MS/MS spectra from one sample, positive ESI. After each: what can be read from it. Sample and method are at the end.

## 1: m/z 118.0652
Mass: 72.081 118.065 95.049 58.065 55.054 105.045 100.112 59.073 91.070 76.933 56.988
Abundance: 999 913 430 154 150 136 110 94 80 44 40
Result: Ion formula C8H8N+; adduct and structure open. Eluted at 4.0 min.

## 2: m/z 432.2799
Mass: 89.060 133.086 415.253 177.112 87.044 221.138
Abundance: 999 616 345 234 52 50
ion: [C4H9O2+ from *CCOCCO] [C6H13O3+ from *CCOCCOCCO] [C18H39O10+ loss of NH3] [C8H17O4+ from *CCOCCOCCOCCO] [C4H7O2+] [C10H21O5+ from *CCOCCOCCOCCOCCO]
Result: [M+NH4]+ of C18H38O10, probably Nonaethylene glycol, OCCOCCOCCOCCOCCOCCOCCOCCOCCO. Confidence 0.88. Eluted at 4.0 min.
Possible structures for C18H38O10 [M+NH4]+ (probability): Nonaethylene glycol, OCCOCCOCCOCCOCCOCCOCCOCCOCCO (88%) | none of these (12%)

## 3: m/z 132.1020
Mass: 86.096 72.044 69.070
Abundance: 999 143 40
ion: [C5H12N+ loss of CH2O2] [C3H6NO+ loss of C3H8O] [C5H9+ loss of CH5NO2]
Result: Tentatively Isoleucine, CCC(C)C(N)C(=O)O or a related isomer (C6H13NO2, [M+H]+). Likely class: Carboxylic acids and derivatives. Confidence 0.52. Eluted at 4.0 min.
Possible structures for C6H13NO2 [M+H]+ (probability): Isoleucine, CCC(C)C(N)C(=O)O (52%) | Leucine, CC(C)CC(N)C(=O)O (9%) | Norleucine, CCCCC(N)C(=O)O (3%) | none of these (36%)

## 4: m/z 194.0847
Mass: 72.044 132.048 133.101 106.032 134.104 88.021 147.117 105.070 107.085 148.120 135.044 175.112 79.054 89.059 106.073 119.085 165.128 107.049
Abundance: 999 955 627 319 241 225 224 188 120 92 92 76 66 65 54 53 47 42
ion: [C3H6NO+] [C5H10NOS+ loss of C2H6O2] - [C3H8NOS+ loss of C4H8O2] - [C3H6NS+] - - - - - - [C6H7+] [C4H9O2+] - - - [C7H7O+ loss of H9NO2S]
Result: Best ion formula, uncertain: C7H16NO3S+. This spectrum alone may not be enough to confirm it. Confidence 0.79. Eluted at 4.0 min.

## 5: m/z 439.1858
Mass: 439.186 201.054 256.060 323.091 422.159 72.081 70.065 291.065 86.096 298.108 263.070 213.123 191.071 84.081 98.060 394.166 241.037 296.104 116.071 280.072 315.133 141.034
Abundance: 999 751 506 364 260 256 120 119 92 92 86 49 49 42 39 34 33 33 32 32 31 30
ion: [C24H27N2O6+ precursor] [C12H9O3+] [C14H10NO4+] [C19H15O5+] [C24H24NO6+ loss of NH3] [C4H10N+] [C4H8N+] [C18H11O4+] [C5H12N+] [C17H16NO4+] [C17H11O3+] [C10H17N2O3+] [C11H11O3+] [C5H10N+] [C5H8NO+] [C23H24NO5+ loss of CH3NO] - - [C5H10NO2+] - [C17H19N2O4+] -
Result: Likely formula C24H26N2O6 ([M+H]+, ion C24H27N2O6+). Confidence 0.84. Eluted at 4.1 min.

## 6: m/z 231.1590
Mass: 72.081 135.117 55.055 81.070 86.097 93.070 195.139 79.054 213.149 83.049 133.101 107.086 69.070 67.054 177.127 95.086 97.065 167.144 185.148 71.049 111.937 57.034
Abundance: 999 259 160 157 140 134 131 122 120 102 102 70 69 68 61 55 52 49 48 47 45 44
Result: Mass differences fit H2O to 213.149, 2 H2O to 195.139. Small ions: 97.065 C6H9O+, 95.086 C7H11+, 86.097 C5H12N+, 83.049 C5H7O+, 81.070 C6H9+, 72.081 C4H10N+, 69.070 C5H9+, 67.054 C5H7+, 55.055 C4H7+. No formula scored well. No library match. Eluted at 4.1 min.

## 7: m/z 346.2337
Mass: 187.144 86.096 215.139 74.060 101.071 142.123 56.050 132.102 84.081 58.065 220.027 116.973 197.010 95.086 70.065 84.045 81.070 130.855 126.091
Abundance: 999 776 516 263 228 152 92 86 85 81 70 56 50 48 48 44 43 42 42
ion: [C9H19N2O2+] [C5H12N+] [C10H19N2O3+] [C3H8NO+] [C4H9N2O+] [C8H16NO+] [C3H6N+] [C6H14NO2+] [C5H10N+] [C3H8N+] - - - [C7H11+] [C4H8N+] [C4H6NO+] [C6H9+] - [C7H12NO+]
Result: Tentatively Thr-Leu-Ile, CCC(C)C(NC(=O)C(CC(C)C)NC(=O)C(N)C(C)O)C(=O)O or a related isomer (C16H31N3O5, [M+H]+). Likely class: Polypeptides. Confidence 0.52. Eluted at 4.1 min.
Possible structures for C16H31N3O5 [M+H]+ (probability): Thr-Ile-Ile, CCC(C)C(NC(=O)C(NC(=O)C(N)C(C)O)C(C)CC)C(=O)O (13%) | Thr-Ile-Leu, CCC(C)C(NC(=O)C(N)C(C)O)C(=O)NC(CC(C)C)C(=O)O (7%) | Thr-Leu-Ile, CCC(C)C(NC(=O)C(CC(C)C)NC(=O)C(N)C(C)O)C(=O)O (5%) | none of these (75%)

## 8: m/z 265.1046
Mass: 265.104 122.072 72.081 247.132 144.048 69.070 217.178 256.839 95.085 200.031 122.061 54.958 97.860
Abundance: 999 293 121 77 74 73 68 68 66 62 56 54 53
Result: Ion formula C12H18NaO5+; adduct and structure open. Another ion of the same compound would help confirm this. Eluted at 4.1 min.

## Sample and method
Organism or sample type: Mus musculus
MS platform: Q Exactive
Preparation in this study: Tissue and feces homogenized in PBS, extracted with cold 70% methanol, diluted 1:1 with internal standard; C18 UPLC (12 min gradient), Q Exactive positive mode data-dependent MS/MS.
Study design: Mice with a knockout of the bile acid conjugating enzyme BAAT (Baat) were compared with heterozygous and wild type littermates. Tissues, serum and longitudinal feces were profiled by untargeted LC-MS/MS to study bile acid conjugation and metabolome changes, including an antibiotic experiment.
This injection: extract: 70% methanol; material: cecum
Title: BAAT knockout mouse metabolome
Keywords: Mouse, bile acid, BAAT
Accession: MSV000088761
